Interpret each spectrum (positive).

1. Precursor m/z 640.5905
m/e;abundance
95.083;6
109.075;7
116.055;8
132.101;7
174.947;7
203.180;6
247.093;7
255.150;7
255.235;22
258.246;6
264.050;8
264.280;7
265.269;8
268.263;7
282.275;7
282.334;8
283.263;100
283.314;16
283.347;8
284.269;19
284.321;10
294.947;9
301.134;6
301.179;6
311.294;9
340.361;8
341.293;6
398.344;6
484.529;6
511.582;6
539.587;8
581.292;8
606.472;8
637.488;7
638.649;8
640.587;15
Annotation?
Tentative formulas, best first: C39H78NO5+, score 0.16. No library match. It comes off at 10.8 min.

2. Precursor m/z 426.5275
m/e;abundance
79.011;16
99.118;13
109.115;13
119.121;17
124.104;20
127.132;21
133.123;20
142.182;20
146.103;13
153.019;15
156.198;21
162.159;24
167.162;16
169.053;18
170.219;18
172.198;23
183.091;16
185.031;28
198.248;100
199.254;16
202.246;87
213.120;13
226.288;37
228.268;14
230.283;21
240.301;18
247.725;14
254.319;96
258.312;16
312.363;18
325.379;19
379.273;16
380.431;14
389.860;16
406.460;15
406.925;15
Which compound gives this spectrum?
Small ions: 162.159 C7H20N3O+, 133.123 C7H17O2+. No confident formula. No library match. It comes off at 11.1 min.

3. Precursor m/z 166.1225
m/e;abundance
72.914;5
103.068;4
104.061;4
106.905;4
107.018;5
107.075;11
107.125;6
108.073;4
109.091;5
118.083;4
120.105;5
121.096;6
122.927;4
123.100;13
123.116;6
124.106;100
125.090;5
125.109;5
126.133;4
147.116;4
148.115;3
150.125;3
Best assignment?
Ion formula C10H16NO+; adduct and structure open. Some main peaks are unassigned, so the spectrum may be mixed. It comes off at 12.8 min.

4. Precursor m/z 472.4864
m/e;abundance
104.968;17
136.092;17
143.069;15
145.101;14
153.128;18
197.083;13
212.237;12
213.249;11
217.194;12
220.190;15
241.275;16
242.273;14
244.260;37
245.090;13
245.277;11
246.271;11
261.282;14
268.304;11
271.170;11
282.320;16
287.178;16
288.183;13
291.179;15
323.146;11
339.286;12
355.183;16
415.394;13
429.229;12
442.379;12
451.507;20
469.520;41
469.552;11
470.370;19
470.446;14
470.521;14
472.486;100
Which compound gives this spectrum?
Small ions: 153.128 C10H17O+, 145.101 C11H13+. No confident formula. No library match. It comes off at 10.3 min.

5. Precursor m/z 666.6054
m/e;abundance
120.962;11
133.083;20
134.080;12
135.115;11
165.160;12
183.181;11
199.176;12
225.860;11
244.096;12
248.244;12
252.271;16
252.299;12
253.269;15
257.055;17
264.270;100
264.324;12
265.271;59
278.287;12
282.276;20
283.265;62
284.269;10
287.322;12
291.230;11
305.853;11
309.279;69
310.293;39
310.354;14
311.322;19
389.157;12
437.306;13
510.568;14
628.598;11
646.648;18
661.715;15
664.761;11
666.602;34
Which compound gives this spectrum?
Tentative composition C41H80NO5+. Some main peaks are unassigned, so the spectrum may be mixed. It comes off at 11.3 min.

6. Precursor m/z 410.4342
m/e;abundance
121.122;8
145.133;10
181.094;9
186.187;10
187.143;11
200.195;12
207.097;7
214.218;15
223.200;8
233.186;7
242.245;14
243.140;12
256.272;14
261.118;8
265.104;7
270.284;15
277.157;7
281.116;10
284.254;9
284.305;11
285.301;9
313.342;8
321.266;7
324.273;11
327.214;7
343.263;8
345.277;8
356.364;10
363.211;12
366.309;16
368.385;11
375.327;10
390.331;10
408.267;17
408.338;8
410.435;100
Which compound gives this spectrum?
Tentative composition C27H56NO+. A better scan would help confirm this. It comes off at 10.6 min.

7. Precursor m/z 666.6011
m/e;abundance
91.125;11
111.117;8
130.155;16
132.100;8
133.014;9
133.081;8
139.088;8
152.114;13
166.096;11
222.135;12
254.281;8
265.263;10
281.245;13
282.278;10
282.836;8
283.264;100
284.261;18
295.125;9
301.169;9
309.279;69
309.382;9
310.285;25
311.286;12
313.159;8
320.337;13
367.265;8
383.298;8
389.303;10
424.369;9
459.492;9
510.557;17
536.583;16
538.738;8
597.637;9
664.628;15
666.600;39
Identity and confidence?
Tentative composition C41H80NO5+. It comes off at 10.8 min.
Fragment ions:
111.117: C8H15+
281.245: C18H33O2+
282.278: C18H36NO+
283.264: C18H35O2+
309.279: C20H37O2+
459.492: C33H63+
510.557: C34H72NO+ (C7H8O4 lost)
666.600: C41H80NO5+ (precursor)

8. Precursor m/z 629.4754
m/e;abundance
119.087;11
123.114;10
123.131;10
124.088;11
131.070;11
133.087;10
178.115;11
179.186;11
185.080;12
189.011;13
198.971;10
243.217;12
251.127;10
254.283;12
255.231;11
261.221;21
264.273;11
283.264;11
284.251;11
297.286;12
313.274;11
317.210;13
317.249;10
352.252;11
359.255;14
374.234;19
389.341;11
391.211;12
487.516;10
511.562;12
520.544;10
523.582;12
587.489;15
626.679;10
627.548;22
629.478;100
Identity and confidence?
Tentative composition C37H66NaO6+. This spectrum alone may not be enough to confirm it. It comes off at 10.2 min.

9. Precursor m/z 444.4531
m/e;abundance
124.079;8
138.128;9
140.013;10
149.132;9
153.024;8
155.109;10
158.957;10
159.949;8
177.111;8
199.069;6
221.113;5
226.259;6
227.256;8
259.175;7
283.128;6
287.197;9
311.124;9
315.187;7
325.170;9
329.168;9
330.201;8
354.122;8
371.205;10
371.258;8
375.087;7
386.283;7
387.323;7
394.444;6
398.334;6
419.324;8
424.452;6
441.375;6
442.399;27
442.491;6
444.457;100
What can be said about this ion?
Small ions: 149.132 C11H17+, 138.128 C9H16N+. No confident formula. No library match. It comes off at 12.0 min.

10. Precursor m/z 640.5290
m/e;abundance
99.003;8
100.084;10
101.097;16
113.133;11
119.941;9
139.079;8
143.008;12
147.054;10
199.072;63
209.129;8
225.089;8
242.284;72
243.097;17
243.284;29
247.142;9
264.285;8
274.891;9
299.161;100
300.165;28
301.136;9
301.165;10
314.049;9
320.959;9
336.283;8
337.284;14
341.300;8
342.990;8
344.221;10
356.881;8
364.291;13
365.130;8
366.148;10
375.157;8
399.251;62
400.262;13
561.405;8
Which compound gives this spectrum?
Small ions: 113.133 C8H17+, 101.097 C6H13O+. No confident formula. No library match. It comes off at 6.4 min.

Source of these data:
Species named by the depositors: Pseudomonas aeruginosa group
Acquired on: maXis
Study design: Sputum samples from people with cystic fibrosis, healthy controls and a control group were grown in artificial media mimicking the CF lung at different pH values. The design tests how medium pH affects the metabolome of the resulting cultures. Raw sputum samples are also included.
Sample: material: sputum culture in artificial CF medium; health: cystic fibrosis; setting: pH 8
Study: WinCF pH Experiments
MassIVE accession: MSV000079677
